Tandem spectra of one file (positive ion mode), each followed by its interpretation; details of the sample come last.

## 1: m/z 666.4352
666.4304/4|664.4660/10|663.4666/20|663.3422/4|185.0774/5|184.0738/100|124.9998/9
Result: A weak lead: PC 25:1;O2, C33H64NO10P, [M+H]+. This ion alone may not settle the call. RT = 366 s.
Peak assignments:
  m/z 124.9998 C2H6O4P+
  m/z 184.0738 C5H15NO4P+
  m/z 666.4304 C33H65NO10P+ (precursor)

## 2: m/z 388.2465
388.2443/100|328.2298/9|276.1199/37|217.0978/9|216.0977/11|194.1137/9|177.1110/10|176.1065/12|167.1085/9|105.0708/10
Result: Fragments with one fitting formula: 105.0708 C8H9+. RT = 393 s

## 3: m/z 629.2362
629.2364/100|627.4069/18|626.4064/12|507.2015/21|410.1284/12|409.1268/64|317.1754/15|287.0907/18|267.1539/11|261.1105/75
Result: Unassigned. RT = 394 s

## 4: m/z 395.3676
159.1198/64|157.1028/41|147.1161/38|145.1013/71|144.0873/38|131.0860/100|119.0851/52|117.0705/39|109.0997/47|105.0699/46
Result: Ion formula C29H47+; adduct and structure open. A better scan would help confirm this. RT = 398 s

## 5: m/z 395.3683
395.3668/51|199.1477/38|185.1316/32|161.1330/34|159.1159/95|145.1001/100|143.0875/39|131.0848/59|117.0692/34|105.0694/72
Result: Ion C29H47+, likely [M+H-2H2O]+ of C29H50O2; structure open. RT = 403 s.
Peak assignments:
  m/z 105.0694 C8H9+
  m/z 117.0692 C9H9+
  m/z 131.0848 C10H11+
  m/z 145.1001 C11H13+
  m/z 159.1159 C12H15+
  m/z 161.1330 C12H17+
  m/z 185.1316 C14H17+
  m/z 199.1477 C15H19+
  m/z 395.3668 C29H47+ (precursor)

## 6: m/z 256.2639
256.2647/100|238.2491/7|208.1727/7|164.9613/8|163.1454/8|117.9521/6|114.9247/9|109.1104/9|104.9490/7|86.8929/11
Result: Tentative composition C16H34NO+. A better scan would help confirm this. RT = 404 s

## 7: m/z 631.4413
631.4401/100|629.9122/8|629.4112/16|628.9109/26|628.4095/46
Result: Tentative composition C32H64NaO10+. RT = 425 s

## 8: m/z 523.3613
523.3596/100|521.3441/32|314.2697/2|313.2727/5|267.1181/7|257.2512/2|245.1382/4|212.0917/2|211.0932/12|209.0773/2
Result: Ion formula C28H52NaO7+; adduct and structure open. RT = 437 s

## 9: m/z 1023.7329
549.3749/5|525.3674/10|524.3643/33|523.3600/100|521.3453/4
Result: Tentative composition C56H104NaO14+. Some main peaks are unassigned, so the spectrum may be mixed. RT = 439 s

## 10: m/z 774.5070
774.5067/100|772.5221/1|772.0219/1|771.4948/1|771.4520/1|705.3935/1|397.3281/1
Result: Tentative composition C44H73NO8P+. A better scan would help confirm this. RT = 451 s

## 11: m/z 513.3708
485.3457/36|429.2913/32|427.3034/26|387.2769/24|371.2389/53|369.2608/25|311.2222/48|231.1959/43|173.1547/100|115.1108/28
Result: No confident match or formula. RT = 456 s

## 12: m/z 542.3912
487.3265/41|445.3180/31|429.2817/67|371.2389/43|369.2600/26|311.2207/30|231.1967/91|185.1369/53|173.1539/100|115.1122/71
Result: Fragments with one fitting formula: 173.1539 C10H21O2+, 115.1122 C7H15O+. RT = 465 s

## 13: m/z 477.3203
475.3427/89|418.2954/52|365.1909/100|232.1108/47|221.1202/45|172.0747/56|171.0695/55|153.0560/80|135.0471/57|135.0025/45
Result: Tentative composition C28H45O6+. A better scan would help confirm this. Some main peaks are unassigned, so the spectrum may be mixed. RT = 466 s

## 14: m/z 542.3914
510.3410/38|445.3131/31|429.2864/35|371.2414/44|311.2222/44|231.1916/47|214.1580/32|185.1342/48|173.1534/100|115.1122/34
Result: Fragments with one fitting formula: 115.1122 C7H15O+. RT = 466 s

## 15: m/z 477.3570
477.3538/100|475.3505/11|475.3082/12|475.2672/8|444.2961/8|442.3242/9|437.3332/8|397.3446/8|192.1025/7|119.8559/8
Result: Tentative composition C29H49O5+. A better scan would help confirm this. RT = 474 s

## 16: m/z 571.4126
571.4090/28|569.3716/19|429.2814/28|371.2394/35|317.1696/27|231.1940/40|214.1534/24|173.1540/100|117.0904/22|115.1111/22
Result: Fragments with one fitting formula: 173.1540 C10H21O2+. RT = 476 s

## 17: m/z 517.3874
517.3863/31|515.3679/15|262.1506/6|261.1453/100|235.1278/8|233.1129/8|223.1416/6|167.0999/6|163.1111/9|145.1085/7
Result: Ion C30H54NaO5+, likely [M+Na]+ of C30H54O5; structure open. A better scan would help confirm this. RT = 477 s.
Peak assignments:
  m/z 163.1111 C11H15O+
  m/z 261.1453 C14H22NaO3+
  m/z 517.3863 C30H54NaO5+ (precursor)

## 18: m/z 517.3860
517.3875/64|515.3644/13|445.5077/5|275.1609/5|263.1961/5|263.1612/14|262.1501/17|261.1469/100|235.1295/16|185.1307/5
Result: Ion C30H54NaO5+, likely [M+Na]+ of C30H54O5; structure open. A better scan would help confirm this. RT = 479 s.
Peak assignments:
  m/z 235.1295 C12H20NaO3+
  m/z 263.1612 C14H24NaO3+
  m/z 275.1609 C15H24NaO3+
  m/z 517.3875 C30H54NaO5+ (precursor)

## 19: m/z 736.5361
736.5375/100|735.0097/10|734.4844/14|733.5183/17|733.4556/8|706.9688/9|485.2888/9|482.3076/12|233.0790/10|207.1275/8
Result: Tentative composition C40H75NNaO9+. This ion alone may not settle the call. RT = 486 s

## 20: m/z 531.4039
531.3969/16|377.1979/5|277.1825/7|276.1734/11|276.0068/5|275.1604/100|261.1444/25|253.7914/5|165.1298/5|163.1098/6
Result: Tentative composition C33H55O5+. Some main peaks are unassigned, so the spectrum may be mixed. RT = 493 s

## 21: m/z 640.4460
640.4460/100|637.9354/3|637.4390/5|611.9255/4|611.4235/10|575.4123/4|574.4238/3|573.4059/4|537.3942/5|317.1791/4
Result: Tentative composition C37H64NNaO4P+. A better scan would help confirm this. RT = 495 s

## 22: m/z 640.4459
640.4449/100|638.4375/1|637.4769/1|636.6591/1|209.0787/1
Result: Tentative composition C37H64NNaO4P+. A better scan would help confirm this. RT = 497 s

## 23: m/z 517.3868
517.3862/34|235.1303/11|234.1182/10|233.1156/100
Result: Ion C30H54NaO5+, likely [M+Na]+ of C30H54O5; structure open. A better scan would help confirm this. RT = 497 s.
Peak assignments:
  m/z 235.1303 C12H20NaO3+
  m/z 517.3862 C30H54NaO5+ (precursor)

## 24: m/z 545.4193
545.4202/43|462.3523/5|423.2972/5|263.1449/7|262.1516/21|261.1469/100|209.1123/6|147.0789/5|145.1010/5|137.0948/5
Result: Tentative composition C32H58NaO5+. A better scan would help confirm this. RT = 503 s.
Peak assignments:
  m/z 145.1010 C11H13+
  m/z 147.0789 C8H12NaO+
  m/z 545.4202 C32H58NaO5+ (precursor)

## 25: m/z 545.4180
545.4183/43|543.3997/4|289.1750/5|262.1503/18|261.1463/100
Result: Tentative composition C32H58NaO5+. RT = 505 s.
Peak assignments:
  m/z 261.1463 C14H22NaO3+
  m/z 545.4183 C32H58NaO5+ (precursor)

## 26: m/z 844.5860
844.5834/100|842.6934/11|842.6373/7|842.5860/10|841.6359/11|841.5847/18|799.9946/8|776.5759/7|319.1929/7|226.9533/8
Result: Tentative composition C49H83NO8P+. RT = 509 s

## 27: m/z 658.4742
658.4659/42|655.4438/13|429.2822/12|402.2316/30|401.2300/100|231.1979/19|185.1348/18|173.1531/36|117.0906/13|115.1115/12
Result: Tentative composition C38H66NaO7+. What was isolated is the M+1 isotope of that ion. RT = 511 s

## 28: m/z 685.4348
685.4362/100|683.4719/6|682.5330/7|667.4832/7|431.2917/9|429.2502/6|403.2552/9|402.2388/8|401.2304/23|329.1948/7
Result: Tentative composition C42H63NaO4P+. This ion alone may not settle the call. RT = 512 s

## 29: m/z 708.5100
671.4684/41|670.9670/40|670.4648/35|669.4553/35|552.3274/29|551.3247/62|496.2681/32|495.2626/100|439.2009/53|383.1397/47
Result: Unknown. RT = 513 s

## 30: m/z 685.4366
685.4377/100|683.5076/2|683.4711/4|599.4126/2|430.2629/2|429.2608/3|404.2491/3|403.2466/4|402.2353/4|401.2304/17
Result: Tentative composition C42H63NaO4P+. This ion alone may not settle the call. RT = 514 s

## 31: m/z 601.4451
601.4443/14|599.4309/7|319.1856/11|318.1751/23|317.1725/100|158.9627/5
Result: Tentative composition C37H61O6+. A better scan would help confirm this. RT = 518 s

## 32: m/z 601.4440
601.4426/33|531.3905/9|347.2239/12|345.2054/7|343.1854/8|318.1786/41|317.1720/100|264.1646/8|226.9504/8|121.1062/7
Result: Tentative composition C37H61O6+. A better scan would help confirm this. RT = 520 s

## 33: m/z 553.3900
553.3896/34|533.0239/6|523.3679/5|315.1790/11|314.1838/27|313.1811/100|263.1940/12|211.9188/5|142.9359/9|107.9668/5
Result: Tentative composition C30H58NaO5S+. RT = 521 s.
Ranked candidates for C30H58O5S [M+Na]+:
  Didodecyl 3,3'-sulphinylbispropionate, CCCCCCCCCCCCOC(=O)CC[S+]([O-])CCC(=O)OCCCCCCCCCCCC: 37%
  none of these: 63%

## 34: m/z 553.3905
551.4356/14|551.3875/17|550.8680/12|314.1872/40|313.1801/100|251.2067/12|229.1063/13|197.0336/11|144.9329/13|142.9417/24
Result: Tentative composition C30H58NaO5S+. A better scan would help confirm this. RT = 523 s.
Peak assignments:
  m/z 142.9417 C2NaO4S+
  m/z 229.1063 C11H17O5+
  m/z 313.1801 C15H30NaO3S+
Ranked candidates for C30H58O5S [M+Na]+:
  Didodecyl 3,3'-sulphinylbispropionate, CCCCCCCCCCCCOC(=O)CC[S+]([O-])CCC(=O)OCCCCCCCCCCCC: 24%
  none of these: 76%

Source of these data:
Study organism: Homo sapiens
Instrument: maXis
Preparation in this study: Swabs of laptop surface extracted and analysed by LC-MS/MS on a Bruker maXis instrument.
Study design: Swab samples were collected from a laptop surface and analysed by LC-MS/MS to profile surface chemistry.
Run details: setting: laptop surface; material: laptop surface swab
Data set: laptop v3
